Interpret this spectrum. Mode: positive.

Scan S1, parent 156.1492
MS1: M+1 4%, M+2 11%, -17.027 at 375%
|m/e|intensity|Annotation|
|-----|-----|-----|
|50.9117|19||
|50.9177|18||
|73.0298|20||
|96.0809|28|C6H10N+ (loss of C2H8N2)|
|113.1077|100|C6H13N2+ (loss of C2H5N)|
Identity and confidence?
C8H18N3+; most likely C8H17N3 as [M+H]+. No structure assigned. (p = 0.79). Elutes at 8.8 min. CE 50.
Structure candidates for C8H17N3 [M+H]+, most likely first: 2-(2-propyl-4,5-dihydroimidazol-1-yl)ethanamine, CCCC1=NCCN1CCN 0.08; N'-[2-(ethylideneamino)-2-methylpropyl]ethanimidamide, CC=NC(C)(C)CN=C(C)N 0.03; not listed 0.89

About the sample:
Organism: Homo sapiens (uninfected)
MS platform: Thermo Orbitrap Exploris 240
Treatment: vehicle (DMSO)
Time: 12 h
Material: red blood cells
Health: uninfected
Sample: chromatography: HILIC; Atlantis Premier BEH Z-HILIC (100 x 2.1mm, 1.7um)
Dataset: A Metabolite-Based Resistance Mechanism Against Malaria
